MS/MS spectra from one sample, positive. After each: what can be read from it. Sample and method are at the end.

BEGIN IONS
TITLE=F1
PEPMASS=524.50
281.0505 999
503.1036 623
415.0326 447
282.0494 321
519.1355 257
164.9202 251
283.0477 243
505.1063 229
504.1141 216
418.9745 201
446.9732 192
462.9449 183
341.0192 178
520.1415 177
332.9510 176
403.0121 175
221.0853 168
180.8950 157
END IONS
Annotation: Likely siloxane background ion. A better scan would help confirm this. It comes off at 3.0 min.

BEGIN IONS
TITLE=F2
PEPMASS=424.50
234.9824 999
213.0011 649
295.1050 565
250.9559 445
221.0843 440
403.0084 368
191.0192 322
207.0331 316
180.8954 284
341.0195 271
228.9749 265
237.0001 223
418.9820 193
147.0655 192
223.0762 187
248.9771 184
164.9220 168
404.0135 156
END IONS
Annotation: Likely siloxane background ion. A better scan would help confirm this. It comes off at 3.1 min.

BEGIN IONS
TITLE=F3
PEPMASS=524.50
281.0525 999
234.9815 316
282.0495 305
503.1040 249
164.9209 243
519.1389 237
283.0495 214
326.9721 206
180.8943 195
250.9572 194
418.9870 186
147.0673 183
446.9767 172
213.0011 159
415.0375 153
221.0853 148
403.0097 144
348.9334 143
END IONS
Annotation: Likely siloxane background ion. A better scan would help confirm this. It comes off at 3.0 min.

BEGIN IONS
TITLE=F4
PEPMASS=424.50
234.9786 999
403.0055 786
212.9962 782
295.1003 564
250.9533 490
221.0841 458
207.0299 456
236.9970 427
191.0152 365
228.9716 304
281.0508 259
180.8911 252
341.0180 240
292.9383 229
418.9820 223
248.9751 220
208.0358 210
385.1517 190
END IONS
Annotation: Likely siloxane background ion. A better scan would help confirm this. It comes off at 3.0 min.

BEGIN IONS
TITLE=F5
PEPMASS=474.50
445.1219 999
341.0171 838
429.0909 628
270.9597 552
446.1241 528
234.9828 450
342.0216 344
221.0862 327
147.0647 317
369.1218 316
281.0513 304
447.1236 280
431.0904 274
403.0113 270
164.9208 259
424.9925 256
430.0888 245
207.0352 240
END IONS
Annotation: Likely siloxane background ion. A better scan would help confirm this. It comes off at 3.0 min.

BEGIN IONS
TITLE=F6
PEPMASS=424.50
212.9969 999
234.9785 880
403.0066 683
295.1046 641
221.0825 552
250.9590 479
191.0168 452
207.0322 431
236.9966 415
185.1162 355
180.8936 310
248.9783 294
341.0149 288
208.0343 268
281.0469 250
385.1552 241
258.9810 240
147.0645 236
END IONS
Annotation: Likely siloxane background ion. A better scan would help confirm this. It comes off at 3.0 min.

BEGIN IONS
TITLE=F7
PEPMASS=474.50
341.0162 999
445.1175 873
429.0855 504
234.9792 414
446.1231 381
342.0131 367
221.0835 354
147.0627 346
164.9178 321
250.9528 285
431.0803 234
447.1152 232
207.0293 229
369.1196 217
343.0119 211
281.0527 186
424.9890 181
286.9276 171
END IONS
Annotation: Likely siloxane background ion. A better scan would help confirm this. It comes off at 3.0 min.

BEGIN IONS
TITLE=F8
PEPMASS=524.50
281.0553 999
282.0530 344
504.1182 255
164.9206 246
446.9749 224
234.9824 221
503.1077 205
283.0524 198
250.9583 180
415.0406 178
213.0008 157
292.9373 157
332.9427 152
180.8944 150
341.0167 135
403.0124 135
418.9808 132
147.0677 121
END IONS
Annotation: Likely siloxane background ion. A better scan would help confirm this. It comes off at 3.0 min.

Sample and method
Sample origin: Homo sapiens
MS platform: TripleTOF 5600+
Study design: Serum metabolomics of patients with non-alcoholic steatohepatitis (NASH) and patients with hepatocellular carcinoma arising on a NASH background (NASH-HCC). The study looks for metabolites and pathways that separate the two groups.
This injection: clinical group: NASH with hepatocellular carcinoma; method: SWATH positive mode; material: serum
Dataset: Metabolomics and Lipidomics Screening Reveal Reprogrammed Signaling Pathways toward Cancer Development in Non-Alcoholic Steatohepatitis
